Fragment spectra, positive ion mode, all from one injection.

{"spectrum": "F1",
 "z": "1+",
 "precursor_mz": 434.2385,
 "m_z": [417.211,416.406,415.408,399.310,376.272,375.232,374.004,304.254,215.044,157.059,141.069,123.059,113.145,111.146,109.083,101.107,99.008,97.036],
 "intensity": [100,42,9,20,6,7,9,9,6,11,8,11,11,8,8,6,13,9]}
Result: Ion formula probably C20H36NO9+. A better scan would help confirm this. tR 151 s.
Fragment ions: 99.008 = C4H3O3+; 417.211 = C20H33O9+ loss of NH3

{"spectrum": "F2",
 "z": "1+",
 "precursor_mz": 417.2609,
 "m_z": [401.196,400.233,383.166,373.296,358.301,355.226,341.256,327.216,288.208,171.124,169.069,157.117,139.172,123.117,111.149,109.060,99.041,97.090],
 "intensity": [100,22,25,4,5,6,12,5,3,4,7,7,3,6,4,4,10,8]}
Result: Precursor loses NH3 to 400.233. Low-mass fragments fit 123.117 C9H15+. No formula scored well. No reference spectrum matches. tR 193 s.

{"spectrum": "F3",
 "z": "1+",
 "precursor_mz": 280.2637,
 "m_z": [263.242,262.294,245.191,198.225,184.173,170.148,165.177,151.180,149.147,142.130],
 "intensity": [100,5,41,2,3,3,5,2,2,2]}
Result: Ion formula probably C18H34NO+. Some main peaks are unassigned, so the spectrum may be mixed. tR 335 s.

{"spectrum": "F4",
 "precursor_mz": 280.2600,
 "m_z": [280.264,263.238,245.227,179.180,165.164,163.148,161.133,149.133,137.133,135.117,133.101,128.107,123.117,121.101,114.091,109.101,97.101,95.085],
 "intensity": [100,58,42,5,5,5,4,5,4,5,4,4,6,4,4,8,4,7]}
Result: No formula scored well. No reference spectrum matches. tR 361 s.

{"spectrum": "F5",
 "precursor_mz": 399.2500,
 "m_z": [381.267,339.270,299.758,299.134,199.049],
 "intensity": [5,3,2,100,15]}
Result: Ion formula C18H40O7P+; adduct and structure open. A better scan would help confirm this. Some main peaks are unassigned, so the spectrum may be mixed. tR 378 s.

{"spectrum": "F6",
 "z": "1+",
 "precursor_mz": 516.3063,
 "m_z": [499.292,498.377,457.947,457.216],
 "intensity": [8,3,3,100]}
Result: Ion formula probably C24H48NNaO7P+. A better scan would help confirm this. tR 394 s.

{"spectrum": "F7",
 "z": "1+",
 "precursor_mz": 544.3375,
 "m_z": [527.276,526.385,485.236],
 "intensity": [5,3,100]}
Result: Ion formula C26H52NNaO7P+; adduct and structure open. A better scan would help confirm this. Some main peaks are unassigned, so the spectrum may be mixed. tR 486 s.

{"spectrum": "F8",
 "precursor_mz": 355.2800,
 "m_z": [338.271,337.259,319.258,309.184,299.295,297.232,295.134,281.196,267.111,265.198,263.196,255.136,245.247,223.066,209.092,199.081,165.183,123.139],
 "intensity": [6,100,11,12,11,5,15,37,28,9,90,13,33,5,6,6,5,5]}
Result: Likely siloxane background ion. A better scan would help confirm this. tR 524 s.

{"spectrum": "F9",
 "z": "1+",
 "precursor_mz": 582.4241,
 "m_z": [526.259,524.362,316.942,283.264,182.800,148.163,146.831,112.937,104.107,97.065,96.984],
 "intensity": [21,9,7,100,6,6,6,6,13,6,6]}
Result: Low-mass fragments fit 104.107 C5H14NO+, 97.065 C6H9O+. No formula scored well. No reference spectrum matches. tR 551 s.

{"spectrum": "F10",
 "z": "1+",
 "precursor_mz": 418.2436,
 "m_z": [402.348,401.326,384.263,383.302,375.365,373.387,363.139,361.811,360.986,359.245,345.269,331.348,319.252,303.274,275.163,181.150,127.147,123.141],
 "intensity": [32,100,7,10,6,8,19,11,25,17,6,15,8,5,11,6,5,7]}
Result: Ion formula probably C20H36NO8+. A better scan would help confirm this. Some main peaks are unassigned, so the spectrum may be mixed. tR 576 s.

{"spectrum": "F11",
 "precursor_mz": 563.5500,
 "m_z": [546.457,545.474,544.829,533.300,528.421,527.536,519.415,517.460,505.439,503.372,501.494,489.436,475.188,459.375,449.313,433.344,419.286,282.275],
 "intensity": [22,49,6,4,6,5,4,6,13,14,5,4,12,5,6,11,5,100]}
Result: Ion formula C36H71N2O2+; adduct and structure open. A better scan would help confirm this. Some main peaks are unassigned, so the spectrum may be mixed. tR 586 s.

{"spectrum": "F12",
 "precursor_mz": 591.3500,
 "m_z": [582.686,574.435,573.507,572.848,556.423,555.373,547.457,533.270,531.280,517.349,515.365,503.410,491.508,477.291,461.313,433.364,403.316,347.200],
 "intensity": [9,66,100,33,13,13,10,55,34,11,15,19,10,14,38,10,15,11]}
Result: Precursor loses HCl to 555.373, C2H2O3 to 517.349. No formula scored well. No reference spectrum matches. tR 832 s.

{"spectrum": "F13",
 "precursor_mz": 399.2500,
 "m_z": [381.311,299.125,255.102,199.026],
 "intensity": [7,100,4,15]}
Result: [M+H]+ of C18H39O7P, probably Tri(butoxyethyl)phosphate, CCCCOCCOP(=O)(OCCOCCCC)OCCOCCCC. Class: Organic phosphoric acids and derivatives. A better scan would help confirm this. tR 835 s.
Fragment ions: 299.125 = C11H24O7P+
Structure candidates for C18H39O7P [M+H]+, most likely first: Tri(butoxyethyl)phosphate, CCCCOCCOP(=O)(OCCOCCCC)OCCOCCCC, p=0.85; other, p=0.15

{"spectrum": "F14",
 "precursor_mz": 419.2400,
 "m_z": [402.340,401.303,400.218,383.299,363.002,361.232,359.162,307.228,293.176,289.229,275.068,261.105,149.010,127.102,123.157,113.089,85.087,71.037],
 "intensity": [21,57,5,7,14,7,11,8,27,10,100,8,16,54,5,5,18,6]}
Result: Ion formula probably C22H36NaO6+. A better scan would help confirm this. Some main peaks are unassigned, so the spectrum may be mixed. tR 845 s.

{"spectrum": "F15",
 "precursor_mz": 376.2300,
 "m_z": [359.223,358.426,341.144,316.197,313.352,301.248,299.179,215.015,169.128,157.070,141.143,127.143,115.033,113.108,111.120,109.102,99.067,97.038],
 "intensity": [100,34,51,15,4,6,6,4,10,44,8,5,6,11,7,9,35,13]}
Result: Low-mass fragments fit 113.108 C6H13N2+, 109.102 C8H13+. No formula scored well. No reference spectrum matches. tR 862 s.

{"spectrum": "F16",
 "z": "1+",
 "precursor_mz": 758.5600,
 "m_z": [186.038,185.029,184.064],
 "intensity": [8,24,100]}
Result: Formula candidates: C42H80NO8S+ (94% of fragment height). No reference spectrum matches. tR 1052 s.

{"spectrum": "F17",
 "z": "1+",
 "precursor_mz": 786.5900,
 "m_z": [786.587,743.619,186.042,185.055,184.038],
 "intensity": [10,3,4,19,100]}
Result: Ion formula probably C44H83NO8P+. The selected precursor is its M+2 isotope peak. tR 1199 s.

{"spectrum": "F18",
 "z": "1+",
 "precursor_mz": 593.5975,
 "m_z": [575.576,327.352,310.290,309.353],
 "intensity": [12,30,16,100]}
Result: Tentatively CCCCCCCCCCCCCCCCCC(=O)NCCNC(=O)CCCCCCCCCCCCCCCCC or a related isomer (C38H76N2O2, [M+H]+). A better scan would help confirm this. tR 1442 s.
Fragment ions: 309.353 = C22H45+
Structure candidates for C38H76N2O2 [M+H]+, most likely first: CCCCCCCCCCCCCCCCCC(=O)NCCNC(=O)CCCCCCCCCCCCCCCCC, p=0.53; CC(C)CCCCCCCCCCCCCCC(=O)NCCNC(=O)CCCCCCCCCCCCCCC(C)C, p=0.03; other, p=0.44

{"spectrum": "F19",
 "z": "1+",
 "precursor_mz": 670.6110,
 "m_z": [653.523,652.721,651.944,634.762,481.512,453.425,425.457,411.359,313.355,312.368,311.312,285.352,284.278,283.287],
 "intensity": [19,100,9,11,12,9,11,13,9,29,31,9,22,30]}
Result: Ion formula C42H81NNaO3+; adduct and structure open. Another ion of the same compound would help confirm this. tR 1487 s.

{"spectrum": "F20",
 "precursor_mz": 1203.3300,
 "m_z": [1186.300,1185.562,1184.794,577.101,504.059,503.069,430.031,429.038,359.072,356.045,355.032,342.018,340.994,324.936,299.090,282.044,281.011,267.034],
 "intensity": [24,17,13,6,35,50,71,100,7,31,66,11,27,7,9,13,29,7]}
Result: Likely siloxane background ion. A better scan would help confirm this. tR 1555 s.

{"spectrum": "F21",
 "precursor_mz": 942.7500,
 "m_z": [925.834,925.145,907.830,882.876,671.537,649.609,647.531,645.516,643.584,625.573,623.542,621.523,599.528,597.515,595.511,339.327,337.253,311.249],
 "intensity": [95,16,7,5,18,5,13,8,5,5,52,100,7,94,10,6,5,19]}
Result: Ion formula probably C61H100NO6+. A better scan would help confirm this. tR 1581 s.

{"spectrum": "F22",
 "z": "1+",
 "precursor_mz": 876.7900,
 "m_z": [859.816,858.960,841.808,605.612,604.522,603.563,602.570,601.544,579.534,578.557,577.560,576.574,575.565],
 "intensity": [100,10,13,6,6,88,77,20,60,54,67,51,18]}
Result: Ion formula probably C55H104NO6+. The selected precursor is its M+2 isotope peak. tR 1672 s.

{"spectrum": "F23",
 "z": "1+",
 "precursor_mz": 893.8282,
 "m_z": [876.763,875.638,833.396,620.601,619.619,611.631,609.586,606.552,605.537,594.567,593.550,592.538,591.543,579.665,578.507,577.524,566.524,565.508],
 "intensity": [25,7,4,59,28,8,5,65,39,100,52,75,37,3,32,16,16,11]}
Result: Ion formula probably C55H109N2O6+. Another ion of the same compound would help confirm this. tR 1737 s.

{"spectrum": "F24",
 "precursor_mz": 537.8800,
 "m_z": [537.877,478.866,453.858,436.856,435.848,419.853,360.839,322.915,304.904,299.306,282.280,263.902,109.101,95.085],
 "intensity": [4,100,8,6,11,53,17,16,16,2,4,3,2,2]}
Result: Likely inorganic or metal-containing ion. tR 1859 s.

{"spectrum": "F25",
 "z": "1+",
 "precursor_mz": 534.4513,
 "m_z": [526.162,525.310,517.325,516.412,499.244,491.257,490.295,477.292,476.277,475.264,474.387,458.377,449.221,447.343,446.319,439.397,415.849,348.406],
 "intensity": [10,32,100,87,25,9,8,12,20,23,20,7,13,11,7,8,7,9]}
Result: Ion formula probably C33H60NO4+. tR 1874 s.

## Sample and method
Acquired on: LTQ Velos ETD
Method: LC-MS/MS lipidomics positive mode
Run type: pooled QC
Data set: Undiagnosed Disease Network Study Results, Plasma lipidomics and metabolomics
